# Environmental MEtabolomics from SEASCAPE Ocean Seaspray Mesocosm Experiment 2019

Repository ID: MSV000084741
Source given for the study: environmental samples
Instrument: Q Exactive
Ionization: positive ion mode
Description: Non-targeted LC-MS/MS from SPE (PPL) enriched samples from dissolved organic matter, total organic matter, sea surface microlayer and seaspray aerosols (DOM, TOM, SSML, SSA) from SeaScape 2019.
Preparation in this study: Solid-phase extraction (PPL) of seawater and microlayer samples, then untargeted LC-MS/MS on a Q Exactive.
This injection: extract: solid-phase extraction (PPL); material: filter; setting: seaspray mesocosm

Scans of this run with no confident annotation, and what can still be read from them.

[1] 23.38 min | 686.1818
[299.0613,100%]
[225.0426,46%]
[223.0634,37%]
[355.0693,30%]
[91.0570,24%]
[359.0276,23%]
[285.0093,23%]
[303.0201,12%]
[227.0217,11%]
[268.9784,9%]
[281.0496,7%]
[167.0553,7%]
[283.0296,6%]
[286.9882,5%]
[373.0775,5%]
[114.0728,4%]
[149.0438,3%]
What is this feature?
Reads as siloxane background ion.

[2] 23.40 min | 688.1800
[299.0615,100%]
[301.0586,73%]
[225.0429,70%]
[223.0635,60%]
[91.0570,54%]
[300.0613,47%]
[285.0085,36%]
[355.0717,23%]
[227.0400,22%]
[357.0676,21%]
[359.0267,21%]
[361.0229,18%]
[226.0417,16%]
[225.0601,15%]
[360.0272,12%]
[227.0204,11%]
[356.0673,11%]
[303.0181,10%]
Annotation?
Reads as siloxane background ion.

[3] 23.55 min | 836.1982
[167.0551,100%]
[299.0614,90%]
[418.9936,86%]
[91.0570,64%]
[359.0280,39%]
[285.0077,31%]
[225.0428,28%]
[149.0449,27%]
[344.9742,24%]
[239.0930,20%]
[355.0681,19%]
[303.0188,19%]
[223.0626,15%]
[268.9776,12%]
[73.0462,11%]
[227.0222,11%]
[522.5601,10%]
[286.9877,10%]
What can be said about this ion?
Reads as siloxane background ion.

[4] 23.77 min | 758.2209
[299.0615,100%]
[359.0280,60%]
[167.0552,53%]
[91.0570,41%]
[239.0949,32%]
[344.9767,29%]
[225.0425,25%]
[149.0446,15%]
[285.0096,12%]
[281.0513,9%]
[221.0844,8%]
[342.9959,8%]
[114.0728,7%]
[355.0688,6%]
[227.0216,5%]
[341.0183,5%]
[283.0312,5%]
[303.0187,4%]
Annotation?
Reads as siloxane background ion.

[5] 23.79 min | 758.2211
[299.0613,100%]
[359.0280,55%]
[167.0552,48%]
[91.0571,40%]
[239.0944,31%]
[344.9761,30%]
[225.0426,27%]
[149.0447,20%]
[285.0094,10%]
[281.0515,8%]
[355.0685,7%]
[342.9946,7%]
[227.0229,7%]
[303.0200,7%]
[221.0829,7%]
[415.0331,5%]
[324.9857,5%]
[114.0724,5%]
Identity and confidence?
Reads as siloxane background ion.

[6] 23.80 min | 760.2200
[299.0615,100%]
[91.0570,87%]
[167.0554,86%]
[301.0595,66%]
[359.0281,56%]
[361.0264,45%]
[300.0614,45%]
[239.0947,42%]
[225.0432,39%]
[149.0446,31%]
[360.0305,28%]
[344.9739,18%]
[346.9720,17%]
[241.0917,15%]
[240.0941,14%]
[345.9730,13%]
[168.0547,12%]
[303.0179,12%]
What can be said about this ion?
Reads as siloxane background ion.

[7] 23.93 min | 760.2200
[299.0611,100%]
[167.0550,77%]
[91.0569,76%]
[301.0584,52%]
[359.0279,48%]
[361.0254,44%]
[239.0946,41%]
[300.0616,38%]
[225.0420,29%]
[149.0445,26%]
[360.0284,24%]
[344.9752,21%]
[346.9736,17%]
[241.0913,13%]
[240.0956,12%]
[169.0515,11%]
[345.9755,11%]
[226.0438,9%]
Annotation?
Reads as siloxane background ion.

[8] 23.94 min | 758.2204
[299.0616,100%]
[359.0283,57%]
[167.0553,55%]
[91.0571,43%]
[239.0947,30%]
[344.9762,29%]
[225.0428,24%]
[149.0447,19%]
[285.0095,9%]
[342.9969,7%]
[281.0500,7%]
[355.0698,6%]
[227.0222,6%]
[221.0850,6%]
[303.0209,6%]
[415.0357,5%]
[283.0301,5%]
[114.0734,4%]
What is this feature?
Reads as siloxane background ion.

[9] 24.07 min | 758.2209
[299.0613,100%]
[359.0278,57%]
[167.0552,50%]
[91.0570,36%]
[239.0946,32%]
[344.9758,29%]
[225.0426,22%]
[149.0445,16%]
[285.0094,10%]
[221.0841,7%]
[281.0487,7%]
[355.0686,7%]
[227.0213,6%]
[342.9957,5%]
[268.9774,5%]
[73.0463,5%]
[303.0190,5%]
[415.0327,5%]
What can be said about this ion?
Reads as siloxane background ion.

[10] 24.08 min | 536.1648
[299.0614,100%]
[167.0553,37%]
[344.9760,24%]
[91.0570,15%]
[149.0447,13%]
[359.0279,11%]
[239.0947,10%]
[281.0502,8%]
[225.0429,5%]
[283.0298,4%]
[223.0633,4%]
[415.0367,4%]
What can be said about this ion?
Reads as siloxane background ion.

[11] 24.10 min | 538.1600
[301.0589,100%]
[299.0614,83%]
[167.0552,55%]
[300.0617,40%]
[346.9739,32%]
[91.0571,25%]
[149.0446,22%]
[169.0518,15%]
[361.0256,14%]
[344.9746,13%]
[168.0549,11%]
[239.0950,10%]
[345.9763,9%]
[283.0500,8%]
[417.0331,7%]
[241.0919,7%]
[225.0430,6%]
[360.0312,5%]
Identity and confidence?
Small ions: 168.0549 C10H6N3+, 149.0446 C5H9O5+.

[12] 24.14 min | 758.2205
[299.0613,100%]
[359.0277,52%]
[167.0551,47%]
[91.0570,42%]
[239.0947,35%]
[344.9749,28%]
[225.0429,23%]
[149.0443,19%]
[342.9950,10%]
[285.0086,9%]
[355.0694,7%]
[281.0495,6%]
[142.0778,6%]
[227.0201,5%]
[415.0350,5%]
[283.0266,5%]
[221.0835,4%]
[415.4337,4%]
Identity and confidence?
Reads as siloxane background ion.

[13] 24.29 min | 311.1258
[142.9383,100%] "C2H4ClOS2+"
[311.1272,23%] "precursor"
[160.9493,9%]
[101.0289,4%]
[115.0384,3%]
[248.7689,3%]
[95.0197,3%]
[112.9773,3%]
[53.9388,3%]
Which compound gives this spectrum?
Ion formula probably C14H28ClOS2+. This scan alone may not settle the call.

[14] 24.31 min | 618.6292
[309.3263,100%] "C20H41N2+"
[310.3103,42%] "C20H40NO+"
[618.6288,25%] "precursor"
Annotation?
[M+H]+ of C40H79N3O; a weak lead is CCCCCCCCCCCCCCCCCC(=O)NCCN1CCN=C1CCCCCCCCCCCCCCCCC or something close to it.
Candidates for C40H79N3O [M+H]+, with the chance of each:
  57% CCCCCCCCCCCCCCCCCC(=O)NCCN1CCN=C1CCCCCCCCCCCCCCCCC
  43% something else

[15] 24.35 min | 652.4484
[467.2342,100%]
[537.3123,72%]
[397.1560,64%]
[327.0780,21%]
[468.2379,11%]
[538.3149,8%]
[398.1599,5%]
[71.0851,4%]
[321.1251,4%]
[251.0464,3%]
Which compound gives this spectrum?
Candidate ion formulas, none certain: C40H63NO4P+ 0.25.

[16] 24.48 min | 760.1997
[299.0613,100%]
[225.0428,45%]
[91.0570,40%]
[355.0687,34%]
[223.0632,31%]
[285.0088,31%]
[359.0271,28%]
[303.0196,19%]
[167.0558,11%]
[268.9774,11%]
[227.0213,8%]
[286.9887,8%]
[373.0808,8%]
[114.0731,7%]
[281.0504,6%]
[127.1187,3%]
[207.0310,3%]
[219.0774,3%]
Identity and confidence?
Reads as siloxane background ion.

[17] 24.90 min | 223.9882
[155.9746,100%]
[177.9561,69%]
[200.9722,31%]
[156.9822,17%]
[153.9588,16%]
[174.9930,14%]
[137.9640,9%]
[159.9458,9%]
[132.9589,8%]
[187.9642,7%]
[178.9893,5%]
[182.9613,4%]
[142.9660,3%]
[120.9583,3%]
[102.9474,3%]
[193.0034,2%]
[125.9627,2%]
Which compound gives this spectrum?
Reads as inorganic or metal-containing ion.

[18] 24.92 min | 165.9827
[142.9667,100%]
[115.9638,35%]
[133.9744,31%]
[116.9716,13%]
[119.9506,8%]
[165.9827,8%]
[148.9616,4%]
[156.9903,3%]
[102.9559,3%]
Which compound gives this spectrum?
Reads as inorganic or metal-containing ion.

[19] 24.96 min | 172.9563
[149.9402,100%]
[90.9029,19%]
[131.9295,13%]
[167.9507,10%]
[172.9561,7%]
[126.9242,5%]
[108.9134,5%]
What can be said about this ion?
Reads as inorganic or metal-containing ion.

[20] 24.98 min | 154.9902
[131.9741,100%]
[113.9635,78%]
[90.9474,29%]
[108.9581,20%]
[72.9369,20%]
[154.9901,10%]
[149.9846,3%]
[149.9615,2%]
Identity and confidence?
Reads as inorganic or metal-containing ion.

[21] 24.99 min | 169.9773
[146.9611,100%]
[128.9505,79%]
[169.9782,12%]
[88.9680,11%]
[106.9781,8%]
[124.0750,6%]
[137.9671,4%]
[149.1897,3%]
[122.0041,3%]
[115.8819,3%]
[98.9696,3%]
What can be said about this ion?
Reads as inorganic or metal-containing ion.

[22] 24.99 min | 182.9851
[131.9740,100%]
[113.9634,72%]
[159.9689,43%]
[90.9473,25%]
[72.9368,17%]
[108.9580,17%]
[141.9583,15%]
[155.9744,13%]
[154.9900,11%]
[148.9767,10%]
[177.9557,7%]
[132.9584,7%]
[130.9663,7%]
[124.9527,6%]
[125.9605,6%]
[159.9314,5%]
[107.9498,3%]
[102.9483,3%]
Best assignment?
Reads as inorganic or metal-containing ion.

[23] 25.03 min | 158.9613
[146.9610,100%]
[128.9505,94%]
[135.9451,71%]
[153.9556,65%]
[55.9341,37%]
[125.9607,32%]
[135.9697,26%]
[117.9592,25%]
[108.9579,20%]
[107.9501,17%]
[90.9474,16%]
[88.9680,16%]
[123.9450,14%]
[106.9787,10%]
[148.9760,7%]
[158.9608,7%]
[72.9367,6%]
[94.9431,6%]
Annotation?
Reads as inorganic or metal-containing ion.

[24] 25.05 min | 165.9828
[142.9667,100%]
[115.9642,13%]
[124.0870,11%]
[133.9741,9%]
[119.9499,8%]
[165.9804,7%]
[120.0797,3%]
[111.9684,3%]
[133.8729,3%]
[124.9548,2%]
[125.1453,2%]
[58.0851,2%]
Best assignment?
Reads as inorganic or metal-containing ion.

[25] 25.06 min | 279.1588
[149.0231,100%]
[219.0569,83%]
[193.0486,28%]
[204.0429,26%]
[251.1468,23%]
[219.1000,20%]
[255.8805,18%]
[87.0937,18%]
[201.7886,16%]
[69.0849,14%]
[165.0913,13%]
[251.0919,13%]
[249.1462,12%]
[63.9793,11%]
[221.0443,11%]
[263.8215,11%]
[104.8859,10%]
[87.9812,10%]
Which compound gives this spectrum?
C16H23O4+; most likely C16H22O4 as [M+H]+. No structure assigned.
